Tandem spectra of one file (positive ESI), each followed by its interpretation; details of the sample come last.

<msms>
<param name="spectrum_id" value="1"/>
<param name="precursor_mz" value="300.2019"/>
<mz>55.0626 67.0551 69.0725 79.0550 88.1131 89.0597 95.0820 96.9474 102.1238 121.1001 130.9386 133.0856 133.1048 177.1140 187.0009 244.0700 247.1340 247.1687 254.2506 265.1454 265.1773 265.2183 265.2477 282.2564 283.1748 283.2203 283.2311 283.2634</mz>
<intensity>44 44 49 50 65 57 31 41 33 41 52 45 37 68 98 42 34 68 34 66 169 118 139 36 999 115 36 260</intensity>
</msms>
Tentatively Hexaethylene glycol, OCCOCCOCCOCCOCCOCCO or a related isomer (C12H26O7, [M+NH4]+). Likely class: Organooxygen compounds. (p = 0.69). Elutes at 461 s.
Assigned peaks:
  89.0597 C4H9O2+
  121.1001 C9H13+
  133.0856 C6H13O3+
  283.1748 C12H27O7+ (NH3 lost)
Ranked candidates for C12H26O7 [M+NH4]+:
  Hexaethylene glycol, OCCOCCOCCOCCOCCOCCO, p=0.35
  not listed, p=0.65

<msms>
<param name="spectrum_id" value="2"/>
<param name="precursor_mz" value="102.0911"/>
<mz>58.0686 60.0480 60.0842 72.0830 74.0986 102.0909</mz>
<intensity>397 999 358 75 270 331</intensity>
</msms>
Best ion formula, uncertain: C5H12NO+. Elutes at 523 s.

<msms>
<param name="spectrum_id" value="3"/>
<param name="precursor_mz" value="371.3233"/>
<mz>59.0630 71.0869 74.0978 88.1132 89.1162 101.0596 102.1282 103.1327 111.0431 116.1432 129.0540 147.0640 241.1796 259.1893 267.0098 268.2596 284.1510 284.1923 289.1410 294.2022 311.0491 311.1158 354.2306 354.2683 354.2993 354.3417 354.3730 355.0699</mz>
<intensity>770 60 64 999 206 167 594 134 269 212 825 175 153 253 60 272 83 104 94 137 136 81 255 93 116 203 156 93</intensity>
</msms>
Fragments with one fitting formula: 116.1432 C7H18N+, 102.1282 C6H16N+, 101.0596 C5H9O2+. No formula scored well. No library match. Elutes at 693 s.

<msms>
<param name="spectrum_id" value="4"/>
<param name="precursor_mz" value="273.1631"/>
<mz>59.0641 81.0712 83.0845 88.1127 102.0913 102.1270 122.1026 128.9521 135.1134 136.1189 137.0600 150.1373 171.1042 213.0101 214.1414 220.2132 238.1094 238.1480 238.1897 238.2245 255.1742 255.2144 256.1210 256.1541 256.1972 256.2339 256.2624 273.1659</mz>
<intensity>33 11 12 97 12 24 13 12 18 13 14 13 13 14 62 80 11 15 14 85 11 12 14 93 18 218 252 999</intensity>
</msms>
Fragments with one fitting formula: 102.1270 C6H16N+, 88.1127 C5H14N+. No formula scored well. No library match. Elutes at 1003 s.

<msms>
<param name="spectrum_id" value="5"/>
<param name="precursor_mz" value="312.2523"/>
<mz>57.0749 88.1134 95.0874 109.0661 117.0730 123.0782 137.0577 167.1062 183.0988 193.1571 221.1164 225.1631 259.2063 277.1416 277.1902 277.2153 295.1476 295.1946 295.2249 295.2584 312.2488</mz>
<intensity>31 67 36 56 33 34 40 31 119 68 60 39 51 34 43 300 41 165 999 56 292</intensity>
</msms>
Precursor loses NH3 to 295.2249, H2O + NH3 to 277.2153. Formula candidates: C18H34NO3+ (39% of fragment height). The first would be C18H33NO3 as [M+H]+. If C18H34NO3+: assigned ions: 295.2249 C18H31O3+, 277.2153 C18H29O2+, 259.2063 C18H27O+, 193.1571 C13H21O+. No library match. Elutes at 469 s.

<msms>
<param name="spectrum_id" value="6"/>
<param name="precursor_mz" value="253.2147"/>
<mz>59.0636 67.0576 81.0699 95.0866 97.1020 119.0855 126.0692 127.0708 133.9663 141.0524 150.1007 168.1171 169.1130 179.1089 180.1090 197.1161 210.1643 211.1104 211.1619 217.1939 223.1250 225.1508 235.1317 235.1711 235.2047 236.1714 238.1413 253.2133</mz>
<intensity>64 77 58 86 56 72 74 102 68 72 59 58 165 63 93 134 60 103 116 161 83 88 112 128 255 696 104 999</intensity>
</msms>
Precursor loses H2O to 235.2047, 2 H2O to 217.1939. Fragments with one fitting formula: 81.0699 C6H9+. No formula scored well. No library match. Elutes at 580 s.

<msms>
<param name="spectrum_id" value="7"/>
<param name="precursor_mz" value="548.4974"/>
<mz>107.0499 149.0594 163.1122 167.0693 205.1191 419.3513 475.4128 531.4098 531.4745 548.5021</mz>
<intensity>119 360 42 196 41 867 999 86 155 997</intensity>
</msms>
[M+NH4]+ of C35H62O3; probably Irganox 1076, CCCCCCCCCCCCCCCCCCOC(=O)CCc1cc(C(C)(C)C)c(O)c(C(C)(C)C)c1 or a near isomer. Likely class: Fatty Acyls. (p = 0.87). Elutes at 732 s.
Assigned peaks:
  149.0594 C9H9O2+
  163.1122 C11H15O+
  167.0693 C9H11O3+
  419.3513 C27H47O3+
  475.4128 C31H55O3+ (C4H11N lost)
  531.4745 C35H63O3+ (NH3 lost)
  548.5021 C35H66NO3+ (precursor)
Ranked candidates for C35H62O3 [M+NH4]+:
  Irganox 1076, CCCCCCCCCCCCCCCCCCOC(=O)CCc1cc(C(C)(C)C)c(O)c(C(C)(C)C)c1, p=0.39
  octadecyl 3-(2,3-ditert-butyl-4-hydroxyphenyl)propanoate, CCCCCCCCCCCCCCCCCCOC(=O)CCc1ccc(O)c(C(C)(C)C)c1C(C)(C)C, p=0.03
  not listed, p=0.58

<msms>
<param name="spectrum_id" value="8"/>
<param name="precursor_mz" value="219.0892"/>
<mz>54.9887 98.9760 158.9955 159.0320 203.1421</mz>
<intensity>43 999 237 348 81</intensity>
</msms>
Reads as metal adduct ion. (p = 0.71). Elutes at 563 s.

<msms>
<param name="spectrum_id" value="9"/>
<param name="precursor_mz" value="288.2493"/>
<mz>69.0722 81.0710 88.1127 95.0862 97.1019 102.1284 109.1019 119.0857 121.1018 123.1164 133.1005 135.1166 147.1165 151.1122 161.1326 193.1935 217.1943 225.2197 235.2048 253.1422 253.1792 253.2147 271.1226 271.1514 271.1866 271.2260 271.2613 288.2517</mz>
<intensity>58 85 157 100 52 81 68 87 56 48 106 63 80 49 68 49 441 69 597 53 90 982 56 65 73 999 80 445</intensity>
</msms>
Fragments with one fitting formula: 88.1127 C5H14N+. No formula scored well. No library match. Elutes at 706 s.

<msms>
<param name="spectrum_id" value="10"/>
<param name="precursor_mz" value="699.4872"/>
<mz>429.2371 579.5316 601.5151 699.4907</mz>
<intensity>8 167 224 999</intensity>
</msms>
Ion C37H73NaO8P+, likely [M+Na]+ of C37H73O8P; structure open. Likely class: Glycerophospholipids. (p = 0.80). Elutes at 459 s.
Assigned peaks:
  579.5316 C35H72NaO4+
  601.5151 C37H70NaO4+ (H3PO4 lost)
  699.4907 C37H73NaO8P+ (precursor)

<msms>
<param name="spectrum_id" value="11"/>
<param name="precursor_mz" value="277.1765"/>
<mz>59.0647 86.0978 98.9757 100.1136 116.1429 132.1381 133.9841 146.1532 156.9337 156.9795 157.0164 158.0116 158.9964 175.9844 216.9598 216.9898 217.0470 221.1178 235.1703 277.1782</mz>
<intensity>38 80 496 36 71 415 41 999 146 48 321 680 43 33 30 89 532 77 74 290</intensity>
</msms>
Fragments with one fitting formula: 146.1532 C8H20NO+, 132.1381 C7H18NO+, 116.1429 C7H18N+. No formula scored well. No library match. Elutes at 973 s.

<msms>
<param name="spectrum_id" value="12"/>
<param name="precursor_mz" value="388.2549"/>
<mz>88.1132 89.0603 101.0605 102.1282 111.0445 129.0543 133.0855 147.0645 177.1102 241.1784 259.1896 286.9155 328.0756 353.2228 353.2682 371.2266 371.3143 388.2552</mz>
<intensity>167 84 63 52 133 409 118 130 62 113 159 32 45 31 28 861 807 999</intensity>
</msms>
[M+NH4]+ of C16H34O9; probably Octaethylene glycol, OCCOCCOCCOCCOCCOCCOCCOCCO or a near isomer. (p = 0.73). Elutes at 709 s.
Assigned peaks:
  89.0603 C4H9O2+
  111.0445 C6H7O2+
  129.0543 C6H9O3+
  133.0855 C6H13O3+
  147.0645 C6H11O4+
  241.1784 C14H25O3+
  259.1896 C14H27O4+
  371.2266 C16H35O9+ (NH3 lost)
  388.2552 C16H38NO9+ (precursor)
Ranked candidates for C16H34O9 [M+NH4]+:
  Octaethylene glycol, OCCOCCOCCOCCOCCOCCOCCOCCO, p=0.37
  not listed, p=0.63

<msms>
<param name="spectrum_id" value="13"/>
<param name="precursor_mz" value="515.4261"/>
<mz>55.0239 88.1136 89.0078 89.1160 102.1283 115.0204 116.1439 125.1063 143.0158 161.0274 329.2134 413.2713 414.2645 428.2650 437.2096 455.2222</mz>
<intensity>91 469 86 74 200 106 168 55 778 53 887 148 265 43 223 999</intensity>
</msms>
Fragments with one fitting formula: 125.1063 C7H13N2+, 116.1439 C7H18N+, 102.1283 C6H16N+. No formula scored well. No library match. Elutes at 677 s.

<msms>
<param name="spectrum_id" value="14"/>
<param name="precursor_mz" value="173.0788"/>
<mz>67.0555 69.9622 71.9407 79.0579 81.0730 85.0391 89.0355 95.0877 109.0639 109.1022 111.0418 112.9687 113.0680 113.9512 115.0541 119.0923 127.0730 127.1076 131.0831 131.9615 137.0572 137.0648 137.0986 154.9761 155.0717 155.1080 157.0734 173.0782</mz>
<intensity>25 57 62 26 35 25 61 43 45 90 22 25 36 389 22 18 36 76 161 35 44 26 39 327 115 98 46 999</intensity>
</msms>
Best ion formula, uncertain: C6H14NaO4+. The call may need more than this one scan. Elutes at 465 s.

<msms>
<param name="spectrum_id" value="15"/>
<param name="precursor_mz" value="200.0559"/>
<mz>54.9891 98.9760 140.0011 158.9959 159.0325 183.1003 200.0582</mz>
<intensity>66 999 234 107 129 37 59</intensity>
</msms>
Probably not a sample metabolite as such: calcium adduct ion, CaC5H15NO3Na+. (p = 0.61). Elutes at 734 s.

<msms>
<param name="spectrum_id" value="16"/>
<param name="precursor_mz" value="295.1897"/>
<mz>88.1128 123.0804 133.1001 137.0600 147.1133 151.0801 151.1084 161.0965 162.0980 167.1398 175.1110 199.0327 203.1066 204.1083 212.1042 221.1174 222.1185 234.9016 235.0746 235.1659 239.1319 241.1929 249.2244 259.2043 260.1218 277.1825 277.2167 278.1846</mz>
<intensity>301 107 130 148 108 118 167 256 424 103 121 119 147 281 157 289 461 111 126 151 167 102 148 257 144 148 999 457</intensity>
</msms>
Best ion formula, uncertain: C17H27O4+. Elutes at 942 s.

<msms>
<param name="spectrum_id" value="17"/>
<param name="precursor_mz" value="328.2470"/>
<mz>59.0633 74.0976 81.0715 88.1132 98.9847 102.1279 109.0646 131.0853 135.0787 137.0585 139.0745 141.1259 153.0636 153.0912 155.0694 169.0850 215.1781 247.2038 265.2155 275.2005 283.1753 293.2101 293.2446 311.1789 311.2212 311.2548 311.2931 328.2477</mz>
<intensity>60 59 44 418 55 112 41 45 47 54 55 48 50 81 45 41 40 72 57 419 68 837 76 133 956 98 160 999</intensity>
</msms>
Best ion formula, uncertain: C18H34NO4+. (p = 0.79). Elutes at 887 s.
Assigned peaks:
  109.0646 C7H9O+
  131.0853 C10H11+
  137.0585 C8H9O2+
  139.0745 C8H11O2+
  153.0912 C9H13O2+
  155.0694 C8H11O3+
  169.0850 C9H13O3+
  215.1781 C16H23+
  247.2038 C17H27O+ (CH7NO3 lost)
  265.2155 C17H29O2+ (CH5NO2 lost)
  275.2005 C18H27O2+ (2 H2O + NH3 lost)
  293.2101 C18H29O3+ (H2O + NH3 lost)
  311.2212 C18H31O4+ (NH3 lost)
  328.2477 C18H34NO4+ (precursor)

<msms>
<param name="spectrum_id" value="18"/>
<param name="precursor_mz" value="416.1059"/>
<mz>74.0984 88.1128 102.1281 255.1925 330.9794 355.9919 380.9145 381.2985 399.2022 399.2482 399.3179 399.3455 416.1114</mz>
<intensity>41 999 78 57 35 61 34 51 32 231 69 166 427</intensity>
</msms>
Fragments with one fitting formula: 102.1281 C6H16N+, 88.1128 C5H14N+. No formula scored well. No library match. Elutes at 682 s.

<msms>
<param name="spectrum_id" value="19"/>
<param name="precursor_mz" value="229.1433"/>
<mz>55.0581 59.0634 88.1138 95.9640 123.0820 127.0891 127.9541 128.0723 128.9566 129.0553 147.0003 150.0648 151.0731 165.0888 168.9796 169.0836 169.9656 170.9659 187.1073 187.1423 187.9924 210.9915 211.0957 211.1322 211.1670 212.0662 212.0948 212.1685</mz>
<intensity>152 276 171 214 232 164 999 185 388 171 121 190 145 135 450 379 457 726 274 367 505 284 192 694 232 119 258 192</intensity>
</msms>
Precursor loses H2O to 211.1322. No formula scored well. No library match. Elutes at 716 s.

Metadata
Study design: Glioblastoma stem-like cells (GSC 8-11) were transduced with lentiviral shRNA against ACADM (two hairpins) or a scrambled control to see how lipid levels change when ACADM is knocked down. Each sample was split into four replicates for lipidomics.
Run type: standard
Material: standard lipid mix
Study: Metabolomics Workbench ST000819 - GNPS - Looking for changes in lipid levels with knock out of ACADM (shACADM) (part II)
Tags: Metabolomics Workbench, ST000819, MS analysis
